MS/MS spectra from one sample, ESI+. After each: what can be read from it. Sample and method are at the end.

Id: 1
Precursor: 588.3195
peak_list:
  - [534.287, 100, "C29H44NO6S+ loss of 3 H2O"]
  - [535.293, 41]
  - [251.180, 34, "C19H23+"]
  - [252.050, 30, "C11H10NO6+"]
  - [552.297, 29, "C29H46NO7S+ loss of 2 H2O"]
  - [516.276, 29, "C29H42NO5S+ loss of H8O4"]
  - [498.266, 27]
  - [474.393, 25]
  - [295.241, 24, "C22H31+"]
  - [505.350, 23]
ID: Tentative composition C29H50NO9S+. Class: Steroids and steroid derivatives. Retention 4.5 min.

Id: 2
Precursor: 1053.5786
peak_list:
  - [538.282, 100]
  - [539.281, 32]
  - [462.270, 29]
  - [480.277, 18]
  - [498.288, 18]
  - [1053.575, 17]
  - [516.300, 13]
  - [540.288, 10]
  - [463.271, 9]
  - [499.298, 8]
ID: Composition C52H90N2NaO14S2+; not identified further. Much of the strong signal is not assigned to this ion. Retention 4.3 min.

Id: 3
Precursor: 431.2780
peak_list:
  - [253.194, 100, "C19H25+ loss of C7H14O5"]
  - [413.266, 72, "C26H37O4+ loss of H2O"]
  - [254.197, 48]
  - [414.271, 25]
  - [171.116, 22, "C13H15+"]
  - [145.101, 16, "C11H13+"]
  - [239.178, 16, "C18H23+ loss of C8H16O5"]
  - [199.150, 14]
  - [213.165, 14, "C16H21+"]
  - [227.182, 12]
ID: Tentative composition C26H39O5+. This ion alone may not settle the call. Retention 4.3 min.

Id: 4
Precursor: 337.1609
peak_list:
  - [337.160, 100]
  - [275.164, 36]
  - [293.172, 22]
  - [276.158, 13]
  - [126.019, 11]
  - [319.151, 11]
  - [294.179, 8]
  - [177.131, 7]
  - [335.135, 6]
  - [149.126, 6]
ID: Tentative composition C16H26NaO6+. Retention 3.6 min.

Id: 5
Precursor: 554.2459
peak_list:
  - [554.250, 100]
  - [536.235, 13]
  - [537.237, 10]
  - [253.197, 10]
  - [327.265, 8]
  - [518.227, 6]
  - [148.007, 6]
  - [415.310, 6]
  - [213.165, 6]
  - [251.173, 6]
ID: Tentative composition C29H36N3O8+. A better scan would help confirm this. Retention 4.4 min.

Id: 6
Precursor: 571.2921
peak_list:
  - [491.334, 100, "C27H48NaO6+ loss of SO3"]
  - [472.374, 56]
  - [492.338, 33]
  - [473.327, 25, "C27H46NaO5+ loss of H2O4S"]
  - [490.388, 24]
  - [473.378, 22]
  - [253.196, 12]
  - [536.301, 9]
  - [474.327, 8]
  - [493.336, 6]
ID: Tentative composition C27H48NaO9S+. Class: Steroids and steroid derivatives. Retention 4.4 min.
Candidates for C27H48O9S [M+Na]+, with the chance of each: 5beta-scymnol sulfate, CC(CCC(O)C(CO)COS(=O)(=O)O)C1CCC2C3C(O)CC4CC(O)CCC4(C)C3CC(O)C12C 16%; something else 84%

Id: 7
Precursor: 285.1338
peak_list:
  - [141.056, 100, "C7H9O3+ loss of C7H12O3"]
  - [249.112, 46, "C14H17O4+ loss of 2 H2O"]
  - [223.135, 36, "C13H19O3+ loss of CH2O3"]
  - [221.119, 28, "C13H17O3+ loss of CH2O2 + H2O"]
  - [123.045, 28, "C7H7O2+ loss of C7H14O4"]
  - [125.060, 26, "C7H9O2+ loss of C7H12O4"]
  - [181.121, 23, "C11H17O2+ loss of C3H4O4"]
  - [95.052, 20]
  - [175.110, 17, "C12H15O+ loss of C2H6O5"]
  - [205.123, 15, "C13H17O2+ loss of CH4O4"]
ID: C14H21O6+; most likely C14H20O6 as [M+H]+. No structure assigned. A better scan would help confirm this. Retention 3.4 min.

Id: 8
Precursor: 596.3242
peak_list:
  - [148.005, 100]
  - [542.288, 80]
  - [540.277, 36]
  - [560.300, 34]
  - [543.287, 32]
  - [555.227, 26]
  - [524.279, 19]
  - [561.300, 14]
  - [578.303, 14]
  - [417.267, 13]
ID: C29H51NNaO8S+; most likely C29H51NO8S as [M+Na]+. No structure assigned. Class: Steroids and steroid derivatives. Retention 4.5 min.
Candidates for C29H51NO8S [M+Na]+, with the chance of each: CC(CCC(O)C(C)C(=O)NCCS(=O)(=O)O)C1CCC2C3C(O)CC4CC(O)CCC4(C)C3CC(O)C12C 10%; something else 90%

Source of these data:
Source given for the study: animalia
Acquired on: maXis
Preparation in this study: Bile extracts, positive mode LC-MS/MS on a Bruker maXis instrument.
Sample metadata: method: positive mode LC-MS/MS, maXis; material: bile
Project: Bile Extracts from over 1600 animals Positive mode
